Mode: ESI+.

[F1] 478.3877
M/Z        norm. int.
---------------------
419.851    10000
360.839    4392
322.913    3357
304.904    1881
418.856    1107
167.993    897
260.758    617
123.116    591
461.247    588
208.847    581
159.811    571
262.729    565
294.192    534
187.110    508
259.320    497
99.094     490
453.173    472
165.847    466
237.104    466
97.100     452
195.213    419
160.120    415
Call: Ion formula probably C29H52NO4+. A better scan would help confirm this. Much of the strong signal is not assigned to this ion. Observed at 82.7 min.

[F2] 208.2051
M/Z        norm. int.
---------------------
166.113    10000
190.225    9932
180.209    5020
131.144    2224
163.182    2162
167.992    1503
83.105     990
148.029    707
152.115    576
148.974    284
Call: Ion formula probably C14H26N+. Much of the strong signal is not assigned to this ion. Observed at 81.0 min.

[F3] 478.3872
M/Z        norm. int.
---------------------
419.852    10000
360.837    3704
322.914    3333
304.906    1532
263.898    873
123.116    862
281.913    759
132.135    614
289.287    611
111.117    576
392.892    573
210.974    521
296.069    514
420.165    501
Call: Ion formula probably C29H52NO4+. A better scan would help confirm this. Much of the strong signal is not assigned to this ion. Observed at 80.5 min.

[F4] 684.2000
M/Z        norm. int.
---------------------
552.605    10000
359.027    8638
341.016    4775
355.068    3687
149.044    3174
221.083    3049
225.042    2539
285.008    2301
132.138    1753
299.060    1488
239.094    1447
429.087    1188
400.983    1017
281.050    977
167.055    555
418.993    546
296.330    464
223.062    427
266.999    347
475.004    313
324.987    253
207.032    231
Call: Reads as siloxane background ion. Estimated probability 0.95. Observed at 82.1 min.

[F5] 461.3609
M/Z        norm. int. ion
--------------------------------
149.023    10000      C8H5O3+
109.102    540        C8H13+
95.085     525        C7H11+
123.116    492        C9H15+
167.032    431
97.101     431        C7H13+
405.202    416
156.952    402
139.108    397
273.340    397
291.297    393
368.786    370
168.065    354
409.062    350
307.947    345
121.030    326
385.932    306
Call: Ion formula probably C29H49O4+. A better scan would help confirm this. Estimated probability 0.80. Observed at 81.7 min.
Structure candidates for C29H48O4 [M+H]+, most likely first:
- 14% 1-O-decyl 2-O-undecyl benzene-1,2-dicarboxylate, CCCCCCCCCCCOC(=O)c1ccccc1C(=O)OCCCCCCCCCC
- 5% 1-O-decyl 2-O-(9-methyldecyl) benzene-1,2-dicarboxylate, CCCCCCCCCCOC(=O)c1ccccc1C(=O)OCCCCCCCCC(C)C
- 5% 2-O-heptan-2-yl 1-O-tetradecyl benzene-1,2-dicarboxylate, CCCCCCCCCCCCCCOC(=O)c1ccccc1C(=O)OC(C)CCCCC
- 4% 1-O-hexadecyl 2-O-(3-methylbutyl) benzene-1,2-dicarboxylate, CCCCCCCCCCCCCCCCOC(=O)c1ccccc1C(=O)OCCC(C)C
- 3% CCCCCCCCCCCCCOC(=O)c1ccccc1C(=O)OC(C)CCCC(C)C
- 69% other

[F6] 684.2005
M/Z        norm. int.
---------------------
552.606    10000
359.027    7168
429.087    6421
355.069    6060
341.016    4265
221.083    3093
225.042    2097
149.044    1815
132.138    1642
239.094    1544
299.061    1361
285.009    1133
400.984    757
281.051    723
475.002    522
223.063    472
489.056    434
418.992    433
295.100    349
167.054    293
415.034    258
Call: Reads as siloxane background ion. Estimated probability 0.95. Observed at 80.8 min.

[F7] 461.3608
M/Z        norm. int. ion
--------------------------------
149.023    10000      C8H5O3+
461.367    795
123.116    451        C9H15+
167.033    432        C8H7O4+
438.658    339
341.779    304
290.307    296
133.087    293
270.865    289
138.956    286
201.019    275
285.803    268
Call: Tentatively 1-O-decyl 2-O-(9-methyldecyl) benzene-1,2-dicarboxylate, CCCCCCCCCCOC(=O)c1ccccc1C(=O)OCCCCCCCCC(C)C or a related isomer (C29H48O4, [M+H]+). Likely class: Benzene and substituted derivatives. A better scan would help confirm this. Estimated probability 0.51. Observed at 80.6 min.
Structure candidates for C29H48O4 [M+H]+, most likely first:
- 22% 1-O-decyl 2-O-undecyl benzene-1,2-dicarboxylate, CCCCCCCCCCCOC(=O)c1ccccc1C(=O)OCCCCCCCCCC
- 4% CCCCCCCCCCCCCCOC(=O)c1ccccc1C(=O)OC(C(C)C)C(C)C
- 3% 2-O-heptan-2-yl 1-O-tetradecyl benzene-1,2-dicarboxylate, CCCCCCCCCCCCCCOC(=O)c1ccccc1C(=O)OC(C)CCCCC
- 3% 1-O-decyl 2-O-(9-methyldecyl) benzene-1,2-dicarboxylate, CCCCCCCCCCOC(=O)c1ccccc1C(=O)OCCCCCCCCC(C)C
- 68% other

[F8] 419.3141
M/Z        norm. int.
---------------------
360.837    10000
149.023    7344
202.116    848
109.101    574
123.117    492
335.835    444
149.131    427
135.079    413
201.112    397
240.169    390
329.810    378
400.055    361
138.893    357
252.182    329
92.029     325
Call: C26H43O4+; most likely C26H42O4 as [M+H]+. No structure assigned. Observed at 82.4 min.

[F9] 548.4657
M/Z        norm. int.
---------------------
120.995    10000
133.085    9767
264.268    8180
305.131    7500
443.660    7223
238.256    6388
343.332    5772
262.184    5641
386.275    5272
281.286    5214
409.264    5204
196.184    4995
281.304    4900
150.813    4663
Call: Ion formula probably C34H62NO4+. A better scan would help confirm this. Observed at 80.7 min.

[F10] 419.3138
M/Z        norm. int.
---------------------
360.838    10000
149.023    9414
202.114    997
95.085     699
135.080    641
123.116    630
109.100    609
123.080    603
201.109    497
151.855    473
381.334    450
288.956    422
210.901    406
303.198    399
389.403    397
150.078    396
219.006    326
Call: C26H43O4+; most likely C26H42O4 as [M+H]+. No structure assigned. Observed at 81.3 min.

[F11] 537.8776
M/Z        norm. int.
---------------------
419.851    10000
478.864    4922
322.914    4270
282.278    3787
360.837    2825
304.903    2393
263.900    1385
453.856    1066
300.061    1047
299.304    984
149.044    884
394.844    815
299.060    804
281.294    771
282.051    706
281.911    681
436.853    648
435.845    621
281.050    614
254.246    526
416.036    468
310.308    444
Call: Reads as inorganic or metal-containing ion. Estimated probability 0.80. Observed at 82.6 min.

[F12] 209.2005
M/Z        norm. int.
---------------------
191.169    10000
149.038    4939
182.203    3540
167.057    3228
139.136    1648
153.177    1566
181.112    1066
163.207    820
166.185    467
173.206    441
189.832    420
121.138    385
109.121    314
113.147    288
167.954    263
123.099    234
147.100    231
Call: The ion is C13H25N2+. A better scan would help confirm this. Much of the strong signal is not assigned to this ion. Observed at 82.0 min.

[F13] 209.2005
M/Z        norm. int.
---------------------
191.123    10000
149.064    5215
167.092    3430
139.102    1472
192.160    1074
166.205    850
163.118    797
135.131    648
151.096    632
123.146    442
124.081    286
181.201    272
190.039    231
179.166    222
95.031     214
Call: The ion is C13H25N2+. A better scan would help confirm this. Much of the strong signal is not assigned to this ion. Observed at 80.9 min.

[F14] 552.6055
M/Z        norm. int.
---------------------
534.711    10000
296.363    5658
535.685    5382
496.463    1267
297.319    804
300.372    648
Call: Ion formula probably C37H78NO+. A better scan would help confirm this. Observed at 80.9 min.

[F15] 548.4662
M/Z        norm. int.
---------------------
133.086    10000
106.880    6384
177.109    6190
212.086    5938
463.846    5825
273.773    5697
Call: Ion formula probably C34H62NO4+. A better scan would help confirm this. Observed at 81.7 min.

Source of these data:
Organism: Homo sapiens
MS platform: LTQ Orbitrap Velos
Time: 0 h
Treatment: icMERS-CoV infection
Material: primary lung fibroblasts
Method: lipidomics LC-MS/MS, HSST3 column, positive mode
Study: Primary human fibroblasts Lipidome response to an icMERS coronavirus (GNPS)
